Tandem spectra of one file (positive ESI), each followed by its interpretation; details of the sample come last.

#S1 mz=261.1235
261.1235/35[C14H17N2O3+ (precursor)] 243.1136/4 233.1287/8[C13H17N2O2+ (CO lost)] 215.1184/29[C13H15N2O+ (CH2O2 lost)] 188.1261/3 187.1232/22[C12H15N2+ (C2H2O3 lost)] 170.0973/4 169.0861/8[C9H13O3+ (C5H4N2 lost)] 121.0844/4 120.0810/100[C8H10N+] 101.0605/2 97.9350/2 97.0649/3 87.0635/3 86.0964/2 86.0602/44[C4H8NO+] 70.0655/7[C4H8N+] 68.0499/23[C4H6N+]
Best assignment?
[M+H]+ of C14H16N2O3; probably cyclo(-L-Phe-D-6-Hyp), O=C1C(Cc2ccccc2)N=C(O)C2(O)CCCN12 or a near isomer. (p = 0.73). It comes off at 2.2 min.
Possible structures for C14H16N2O3 [M+H]+ (probability): cyclo(-L-Phe-D-6-Hyp), O=C1C(Cc2ccccc2)N=C(O)C2(O)CCCN12: 0.15; cyclo(Phe-4-Hyp), O=C1C(Cc2ccccc2)N=C(O)C2CC(O)CN12: 0.15; 3S-hydroxylcyclo(S-Pro-S-Phe), O=C1NC(Cc2ccccc2)C(=O)N2C(O)CCC12: 0.08; none of these: 0.62

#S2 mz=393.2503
294.1814/3 276.1711/4 246.1814/7[C11H24N3O3+] 229.1550/2 155.0818/2 150.0266/2 149.0234/3 147.1131/3 141.1023/2 130.1060/3 129.1025/100[C6H13N2O+] 127.0868/3 120.0810/13[C8H10N+] 86.0966/11[C5H12N+] 86.0602/6[C4H8NO+] 84.0809/13[C5H10N+] 72.0811/5[C4H10N+] 70.0655/15[C4H8N+]
Which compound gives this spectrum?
[M+H]+ of C20H32N4O4; probably Phe-Lys-Val, CC(C)C(NC(=O)C(CCCCN)NC(=O)C(N)Cc1ccccc1)C(=O)O or a near isomer. (p = 0.70). It comes off at 2.1 min.
Possible structures for C20H32N4O4 [M+H]+ (probability): Phe-Lys-Val, CC(C)C(NC(=O)C(CCCCN)NC(=O)C(N)Cc1ccccc1)C(=O)O: 0.70; none of these: 0.30

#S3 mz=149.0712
149.0713/100[C8H9N2O+ (precursor)] 138.0856/1 131.0605/2[C8H7N2+ (H2O lost)] 121.9660/1 120.1367/1 105.9632/1 105.0337/11[C7H5O+ (CH4N2 lost)]
Which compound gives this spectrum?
Likely formula C8H8N2O ([M+H]+, ion C8H9N2O+). (p = 0.79). It comes off at 2.3 min.

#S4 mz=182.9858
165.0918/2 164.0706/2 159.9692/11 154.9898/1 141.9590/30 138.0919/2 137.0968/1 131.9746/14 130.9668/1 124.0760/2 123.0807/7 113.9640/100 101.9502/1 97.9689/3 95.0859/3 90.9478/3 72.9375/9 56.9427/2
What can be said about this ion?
Likely inorganic or metal-containing ion. (p = 0.80). It comes off at 2.0 min.

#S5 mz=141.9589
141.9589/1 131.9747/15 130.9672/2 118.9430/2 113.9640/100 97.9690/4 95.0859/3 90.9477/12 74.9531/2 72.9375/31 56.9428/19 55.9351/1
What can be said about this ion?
Likely inorganic or metal-containing ion. (p = 0.80). It comes off at 2.1 min.

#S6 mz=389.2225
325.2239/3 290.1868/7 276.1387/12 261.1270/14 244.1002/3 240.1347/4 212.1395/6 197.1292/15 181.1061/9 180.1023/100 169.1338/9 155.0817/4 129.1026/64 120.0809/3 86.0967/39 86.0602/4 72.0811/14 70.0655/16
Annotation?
Tentative formulas, best first: C25H29N2O2+ (score 0.62, explains 80%). The first would be C25H28N2O2 as [M+H]+. Under C25H29N2O2+: fragments: 276.1387 C19H18NO+, 261.1270 C19H17O+, 197.1292 C10H17N2O2+, 180.1023 C10H14NO2+, 169.1338 C9H17N2O+, 129.1026 C6H13N2O+, 86.0967 C5H12N+, 86.0602 C4H8NO+, 72.0811 C4H10N+, 70.0655 C4H8N+. It comes off at 2.0 min.

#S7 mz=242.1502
225.1235/5[C11H17N2O3+ (NH3 lost)] 225.1043/1 198.1324/5 197.1291/88[C10H17N2O2+ (CH3NO lost)] 152.1068/2 141.0661/13[C6H9N2O2+] 140.1076/1 131.1186/3 129.1026/3 129.0663/15[C5H9N2O2+] 113.0710/1 87.0999/2 86.0966/100[C5H12N+] 84.0446/28[C4H6NO+] 72.0809/1 70.0655/2
What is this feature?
Tentatively CC(C)CC1NC(=O)C(CCC(N)=O)NC1=O or a related isomer (C11H19N3O3, [M+H]+). (p = 0.51). It comes off at 1.9 min.
Possible structures for C11H19N3O3 [M+H]+ (probability): CC(C)CC1NC(=O)C(CCC(N)=O)NC1=O: 0.51; CC(C)CC(NC(=O)C1CCC(=O)N1)C(N)=O: 0.14; none of these: 0.35

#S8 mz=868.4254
242.1135/4 226.1190/3 171.0768/16[C7H11N2O3+] 169.1335/5[C9H17N2O+] 155.0819/10[C7H11N2O2+] 145.0978/4 143.0818/9[C6H11N2O2+] 129.1025/11[C6H13N2O+] 127.0869/13[C6H11N2O+] 120.0810/10[C8H10N+] 115.0868/4[C5H11N2O+] 86.0966/10[C5H12N+] 86.0602/25[C4H8NO+] 84.0811/8[C5H10N+] 84.0446/4 72.0812/11[C4H10N+] 71.0689/4 70.0655/100[C4H8N+]
Annotation?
Ion formula probably C46H58N7O10+. (p = 0.84). It comes off at 2.4 min.

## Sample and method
Organism or sample type: Homo sapiens
Acquired on: Q Exactive
Treatment: no bleaching (control)
Method: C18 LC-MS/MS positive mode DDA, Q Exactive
Material: tooth crown (enamel and dentin)
Data set: phase 3 300 human teeth samples
Tags: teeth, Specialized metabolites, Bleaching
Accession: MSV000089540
